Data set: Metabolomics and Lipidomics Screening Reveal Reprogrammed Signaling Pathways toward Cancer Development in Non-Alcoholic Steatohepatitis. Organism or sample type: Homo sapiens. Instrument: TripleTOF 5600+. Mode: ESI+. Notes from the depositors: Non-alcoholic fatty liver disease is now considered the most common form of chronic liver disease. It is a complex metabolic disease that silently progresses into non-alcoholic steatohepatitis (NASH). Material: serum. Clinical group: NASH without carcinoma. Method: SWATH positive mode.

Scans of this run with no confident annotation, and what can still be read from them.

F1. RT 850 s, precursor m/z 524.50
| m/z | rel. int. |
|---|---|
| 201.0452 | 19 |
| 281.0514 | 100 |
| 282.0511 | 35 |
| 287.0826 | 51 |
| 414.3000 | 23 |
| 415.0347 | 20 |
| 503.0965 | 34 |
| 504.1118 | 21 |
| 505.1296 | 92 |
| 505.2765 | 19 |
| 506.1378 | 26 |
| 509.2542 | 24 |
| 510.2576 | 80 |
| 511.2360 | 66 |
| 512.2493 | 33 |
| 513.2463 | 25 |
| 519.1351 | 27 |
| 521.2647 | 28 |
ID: Reads as siloxane background ion. A better scan would help confirm this. (p = 0.93)

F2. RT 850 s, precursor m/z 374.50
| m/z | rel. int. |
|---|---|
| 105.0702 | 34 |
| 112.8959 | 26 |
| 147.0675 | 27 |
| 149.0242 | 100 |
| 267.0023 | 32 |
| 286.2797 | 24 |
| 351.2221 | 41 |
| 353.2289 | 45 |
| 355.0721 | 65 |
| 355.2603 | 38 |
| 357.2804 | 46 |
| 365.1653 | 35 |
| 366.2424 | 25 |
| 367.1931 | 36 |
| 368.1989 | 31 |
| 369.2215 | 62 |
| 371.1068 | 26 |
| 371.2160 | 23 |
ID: Reads as siloxane background ion. A better scan would help confirm this. (p = 0.93)

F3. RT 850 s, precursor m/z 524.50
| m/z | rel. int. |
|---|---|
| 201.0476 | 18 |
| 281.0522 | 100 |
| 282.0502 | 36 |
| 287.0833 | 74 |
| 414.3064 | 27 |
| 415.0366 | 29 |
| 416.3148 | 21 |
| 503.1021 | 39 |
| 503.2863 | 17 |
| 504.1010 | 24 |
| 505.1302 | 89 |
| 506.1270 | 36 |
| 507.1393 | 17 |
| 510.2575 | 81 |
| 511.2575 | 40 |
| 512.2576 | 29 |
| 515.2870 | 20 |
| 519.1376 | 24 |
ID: Reads as siloxane background ion. A better scan would help confirm this. (p = 0.93)

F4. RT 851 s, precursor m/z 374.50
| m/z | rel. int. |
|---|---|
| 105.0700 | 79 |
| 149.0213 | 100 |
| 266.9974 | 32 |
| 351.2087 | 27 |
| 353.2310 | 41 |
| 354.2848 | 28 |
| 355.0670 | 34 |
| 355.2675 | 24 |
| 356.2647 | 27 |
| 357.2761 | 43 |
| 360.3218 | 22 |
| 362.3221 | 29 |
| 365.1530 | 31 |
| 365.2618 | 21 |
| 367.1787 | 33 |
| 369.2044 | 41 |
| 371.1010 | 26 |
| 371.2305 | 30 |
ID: Reads as siloxane background ion. A better scan would help confirm this. (p = 0.93)

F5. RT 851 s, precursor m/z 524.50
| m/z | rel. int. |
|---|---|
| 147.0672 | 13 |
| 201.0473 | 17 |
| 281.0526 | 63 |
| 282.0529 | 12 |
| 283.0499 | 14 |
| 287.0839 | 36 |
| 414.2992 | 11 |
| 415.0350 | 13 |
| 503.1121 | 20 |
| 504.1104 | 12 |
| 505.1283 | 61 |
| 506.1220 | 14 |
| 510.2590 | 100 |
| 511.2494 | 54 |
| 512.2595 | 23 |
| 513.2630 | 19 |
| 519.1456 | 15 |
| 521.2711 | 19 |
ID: Reads as siloxane background ion. A better scan would help confirm this. (p = 0.93)

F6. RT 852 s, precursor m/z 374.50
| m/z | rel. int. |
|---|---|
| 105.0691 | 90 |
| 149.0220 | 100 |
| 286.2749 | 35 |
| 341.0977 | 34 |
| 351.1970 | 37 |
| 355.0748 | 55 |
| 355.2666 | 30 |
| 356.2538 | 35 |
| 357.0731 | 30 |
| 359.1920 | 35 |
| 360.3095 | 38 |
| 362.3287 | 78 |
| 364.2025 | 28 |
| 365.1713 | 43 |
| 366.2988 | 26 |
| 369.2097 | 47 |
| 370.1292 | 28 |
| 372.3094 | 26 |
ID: Reads as siloxane background ion. A better scan would help confirm this. (p = 0.93)

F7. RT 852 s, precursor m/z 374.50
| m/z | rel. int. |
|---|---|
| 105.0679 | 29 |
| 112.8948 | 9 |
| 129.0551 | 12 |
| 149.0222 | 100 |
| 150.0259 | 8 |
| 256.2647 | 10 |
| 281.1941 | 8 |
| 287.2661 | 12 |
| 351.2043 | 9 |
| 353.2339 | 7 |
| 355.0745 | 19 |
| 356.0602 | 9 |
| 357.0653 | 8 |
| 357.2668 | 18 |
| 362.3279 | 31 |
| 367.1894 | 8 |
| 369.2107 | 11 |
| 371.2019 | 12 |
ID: Reads as siloxane background ion. A better scan would help confirm this. (p = 0.93)

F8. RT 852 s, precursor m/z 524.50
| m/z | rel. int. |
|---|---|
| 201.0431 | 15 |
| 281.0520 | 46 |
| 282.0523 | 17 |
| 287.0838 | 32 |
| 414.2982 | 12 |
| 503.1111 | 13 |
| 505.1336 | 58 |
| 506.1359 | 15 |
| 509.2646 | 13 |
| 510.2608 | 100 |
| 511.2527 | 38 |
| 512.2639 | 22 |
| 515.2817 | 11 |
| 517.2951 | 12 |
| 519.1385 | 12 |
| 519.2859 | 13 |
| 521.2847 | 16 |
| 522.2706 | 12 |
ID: Reads as siloxane background ion. A better scan would help confirm this. (p = 0.93)

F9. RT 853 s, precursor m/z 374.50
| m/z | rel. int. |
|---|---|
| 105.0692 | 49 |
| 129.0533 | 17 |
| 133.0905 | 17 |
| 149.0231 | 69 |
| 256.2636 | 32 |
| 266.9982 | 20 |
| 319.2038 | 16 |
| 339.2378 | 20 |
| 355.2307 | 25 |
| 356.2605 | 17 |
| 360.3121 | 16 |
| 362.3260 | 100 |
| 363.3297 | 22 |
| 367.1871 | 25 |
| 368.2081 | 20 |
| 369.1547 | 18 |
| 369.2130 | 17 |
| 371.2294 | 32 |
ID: Reads as siloxane background ion. A better scan would help confirm this. (p = 0.93)

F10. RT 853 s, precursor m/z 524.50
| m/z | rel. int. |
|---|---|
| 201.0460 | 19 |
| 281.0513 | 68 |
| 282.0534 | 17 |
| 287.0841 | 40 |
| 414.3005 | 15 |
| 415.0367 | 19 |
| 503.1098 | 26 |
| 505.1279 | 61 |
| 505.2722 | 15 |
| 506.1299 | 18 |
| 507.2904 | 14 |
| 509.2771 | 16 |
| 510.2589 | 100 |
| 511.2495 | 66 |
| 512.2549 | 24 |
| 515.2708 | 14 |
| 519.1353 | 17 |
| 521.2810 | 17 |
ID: Reads as siloxane background ion. A better scan would help confirm this. (p = 0.93)

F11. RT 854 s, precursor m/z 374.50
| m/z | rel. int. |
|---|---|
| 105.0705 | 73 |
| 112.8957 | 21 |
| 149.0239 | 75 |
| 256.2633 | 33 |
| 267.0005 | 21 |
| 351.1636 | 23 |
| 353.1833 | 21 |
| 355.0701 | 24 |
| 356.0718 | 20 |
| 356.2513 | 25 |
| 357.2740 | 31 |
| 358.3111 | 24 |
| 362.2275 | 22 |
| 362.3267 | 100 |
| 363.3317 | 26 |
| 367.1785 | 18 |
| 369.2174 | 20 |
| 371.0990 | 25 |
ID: Reads as siloxane background ion. A better scan would help confirm this. (p = 0.93)

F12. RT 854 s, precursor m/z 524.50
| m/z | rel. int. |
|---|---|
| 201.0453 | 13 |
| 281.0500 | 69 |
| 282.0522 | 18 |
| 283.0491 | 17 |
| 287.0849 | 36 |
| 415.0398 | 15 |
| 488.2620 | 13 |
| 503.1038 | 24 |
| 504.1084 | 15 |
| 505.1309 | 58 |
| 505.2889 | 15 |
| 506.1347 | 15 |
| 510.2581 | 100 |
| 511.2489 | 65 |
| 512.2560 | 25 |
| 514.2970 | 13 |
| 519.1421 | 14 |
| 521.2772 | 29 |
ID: Reads as siloxane background ion. A better scan would help confirm this. (p = 0.93)

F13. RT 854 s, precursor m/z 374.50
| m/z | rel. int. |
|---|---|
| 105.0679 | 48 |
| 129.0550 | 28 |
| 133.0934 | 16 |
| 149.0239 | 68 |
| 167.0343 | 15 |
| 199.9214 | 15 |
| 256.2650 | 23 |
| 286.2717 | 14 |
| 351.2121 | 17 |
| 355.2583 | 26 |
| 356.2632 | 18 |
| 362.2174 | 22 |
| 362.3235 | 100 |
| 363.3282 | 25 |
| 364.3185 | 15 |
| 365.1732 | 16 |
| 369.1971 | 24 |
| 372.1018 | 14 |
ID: Reads as siloxane background ion. A better scan would help confirm this. (p = 0.93)

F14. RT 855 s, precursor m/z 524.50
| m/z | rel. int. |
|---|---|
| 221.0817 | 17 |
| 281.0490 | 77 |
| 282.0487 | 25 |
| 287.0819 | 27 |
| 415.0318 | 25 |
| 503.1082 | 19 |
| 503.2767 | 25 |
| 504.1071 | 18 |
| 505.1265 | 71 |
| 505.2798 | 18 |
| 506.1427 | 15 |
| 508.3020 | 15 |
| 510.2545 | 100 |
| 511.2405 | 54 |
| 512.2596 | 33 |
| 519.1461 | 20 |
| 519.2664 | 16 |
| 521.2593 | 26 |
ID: Reads as siloxane background ion. A better scan would help confirm this. (p = 0.93)

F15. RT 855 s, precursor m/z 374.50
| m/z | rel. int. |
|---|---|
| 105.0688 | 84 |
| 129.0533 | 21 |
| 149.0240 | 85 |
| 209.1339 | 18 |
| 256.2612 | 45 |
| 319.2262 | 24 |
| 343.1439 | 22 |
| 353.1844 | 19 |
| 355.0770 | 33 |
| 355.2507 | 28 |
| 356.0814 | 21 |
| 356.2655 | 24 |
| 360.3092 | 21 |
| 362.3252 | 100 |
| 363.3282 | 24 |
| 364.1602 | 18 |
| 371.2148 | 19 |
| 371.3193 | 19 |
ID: Reads as siloxane background ion. A better scan would help confirm this. (p = 0.93)

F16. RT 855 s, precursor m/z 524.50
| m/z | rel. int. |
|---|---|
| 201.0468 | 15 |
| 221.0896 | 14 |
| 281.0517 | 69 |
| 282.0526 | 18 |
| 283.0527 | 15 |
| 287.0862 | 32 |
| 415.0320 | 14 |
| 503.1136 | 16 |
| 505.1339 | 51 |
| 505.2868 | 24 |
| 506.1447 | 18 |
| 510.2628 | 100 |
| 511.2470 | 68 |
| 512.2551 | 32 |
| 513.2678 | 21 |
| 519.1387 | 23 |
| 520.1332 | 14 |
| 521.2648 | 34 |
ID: Reads as siloxane background ion. A better scan would help confirm this. (p = 0.93)

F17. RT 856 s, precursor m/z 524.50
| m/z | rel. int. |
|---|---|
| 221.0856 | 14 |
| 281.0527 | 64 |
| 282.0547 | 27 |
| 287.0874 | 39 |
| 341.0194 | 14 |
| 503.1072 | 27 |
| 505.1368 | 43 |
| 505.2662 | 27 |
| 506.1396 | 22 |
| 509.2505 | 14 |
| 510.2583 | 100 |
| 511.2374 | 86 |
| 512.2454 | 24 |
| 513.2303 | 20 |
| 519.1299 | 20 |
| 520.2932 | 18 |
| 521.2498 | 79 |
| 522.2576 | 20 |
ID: Reads as siloxane background ion. A better scan would help confirm this. (p = 0.93)

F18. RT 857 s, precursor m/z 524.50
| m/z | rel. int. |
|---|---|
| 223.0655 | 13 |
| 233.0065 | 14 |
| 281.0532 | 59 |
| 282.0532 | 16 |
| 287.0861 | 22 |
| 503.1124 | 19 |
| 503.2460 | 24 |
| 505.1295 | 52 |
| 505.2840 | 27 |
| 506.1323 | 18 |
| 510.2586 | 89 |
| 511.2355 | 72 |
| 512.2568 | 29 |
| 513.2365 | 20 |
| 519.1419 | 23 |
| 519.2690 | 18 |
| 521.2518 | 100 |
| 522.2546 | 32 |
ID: Reads as siloxane background ion. A better scan would help confirm this. (p = 0.93)

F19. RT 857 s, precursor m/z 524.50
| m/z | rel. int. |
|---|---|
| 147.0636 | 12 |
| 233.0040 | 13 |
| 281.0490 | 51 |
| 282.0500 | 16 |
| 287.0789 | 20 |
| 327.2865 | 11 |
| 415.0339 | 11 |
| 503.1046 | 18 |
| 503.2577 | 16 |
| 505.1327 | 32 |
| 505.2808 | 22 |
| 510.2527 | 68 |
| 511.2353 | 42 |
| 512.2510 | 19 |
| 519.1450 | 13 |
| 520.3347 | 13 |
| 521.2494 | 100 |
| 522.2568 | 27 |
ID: Reads as siloxane background ion. A better scan would help confirm this. (p = 0.93)

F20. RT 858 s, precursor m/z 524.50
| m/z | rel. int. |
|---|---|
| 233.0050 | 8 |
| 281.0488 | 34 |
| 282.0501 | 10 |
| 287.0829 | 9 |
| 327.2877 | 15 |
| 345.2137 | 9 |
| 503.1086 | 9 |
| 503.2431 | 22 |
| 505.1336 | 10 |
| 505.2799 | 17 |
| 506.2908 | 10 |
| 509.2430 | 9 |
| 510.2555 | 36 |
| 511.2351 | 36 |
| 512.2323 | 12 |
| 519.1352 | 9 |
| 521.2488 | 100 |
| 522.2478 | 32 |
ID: Reads as siloxane background ion. A better scan would help confirm this. (p = 0.93)

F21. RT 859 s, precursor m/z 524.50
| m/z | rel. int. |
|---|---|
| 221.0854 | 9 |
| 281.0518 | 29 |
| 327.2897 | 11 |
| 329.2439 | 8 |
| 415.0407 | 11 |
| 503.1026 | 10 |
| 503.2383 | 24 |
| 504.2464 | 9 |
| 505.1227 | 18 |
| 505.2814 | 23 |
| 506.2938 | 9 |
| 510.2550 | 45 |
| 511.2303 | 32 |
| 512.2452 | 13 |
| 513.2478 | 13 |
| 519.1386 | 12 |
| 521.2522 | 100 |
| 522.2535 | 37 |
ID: Reads as siloxane background ion. A better scan would help confirm this. (p = 0.93)

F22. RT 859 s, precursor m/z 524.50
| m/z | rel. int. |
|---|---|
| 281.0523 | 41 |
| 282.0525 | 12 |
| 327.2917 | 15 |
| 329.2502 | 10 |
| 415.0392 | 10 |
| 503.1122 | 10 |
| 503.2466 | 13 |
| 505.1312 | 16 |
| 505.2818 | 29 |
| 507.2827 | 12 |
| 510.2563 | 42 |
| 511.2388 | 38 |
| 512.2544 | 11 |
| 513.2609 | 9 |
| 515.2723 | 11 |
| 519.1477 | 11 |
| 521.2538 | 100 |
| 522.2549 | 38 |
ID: Reads as siloxane background ion. A better scan would help confirm this. (p = 0.93)

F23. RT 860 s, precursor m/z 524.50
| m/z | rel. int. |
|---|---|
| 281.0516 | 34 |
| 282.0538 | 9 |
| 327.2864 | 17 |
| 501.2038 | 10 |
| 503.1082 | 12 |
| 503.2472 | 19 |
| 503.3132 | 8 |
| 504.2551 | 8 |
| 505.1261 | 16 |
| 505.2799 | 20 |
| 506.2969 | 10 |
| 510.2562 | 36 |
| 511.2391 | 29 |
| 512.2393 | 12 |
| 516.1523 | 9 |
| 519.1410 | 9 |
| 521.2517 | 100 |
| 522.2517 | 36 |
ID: Reads as siloxane background ion. A better scan would help confirm this. (p = 0.93)

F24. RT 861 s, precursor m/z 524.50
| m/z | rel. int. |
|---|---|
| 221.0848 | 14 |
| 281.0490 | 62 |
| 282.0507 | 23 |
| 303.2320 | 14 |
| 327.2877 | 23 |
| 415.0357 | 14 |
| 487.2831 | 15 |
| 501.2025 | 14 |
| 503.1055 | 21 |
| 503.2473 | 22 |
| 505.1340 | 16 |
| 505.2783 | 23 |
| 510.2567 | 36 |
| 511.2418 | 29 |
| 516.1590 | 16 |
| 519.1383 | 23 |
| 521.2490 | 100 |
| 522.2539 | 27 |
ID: Reads as siloxane background ion. A better scan would help confirm this. (p = 0.93)

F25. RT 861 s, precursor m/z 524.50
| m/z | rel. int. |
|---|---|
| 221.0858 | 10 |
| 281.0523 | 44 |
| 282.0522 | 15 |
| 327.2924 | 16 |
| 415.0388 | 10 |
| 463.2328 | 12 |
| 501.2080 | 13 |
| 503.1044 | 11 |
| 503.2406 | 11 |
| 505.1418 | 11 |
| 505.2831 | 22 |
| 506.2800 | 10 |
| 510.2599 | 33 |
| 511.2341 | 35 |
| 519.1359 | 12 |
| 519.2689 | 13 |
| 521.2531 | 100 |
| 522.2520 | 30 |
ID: Reads as siloxane background ion. A better scan would help confirm this. (p = 0.93)
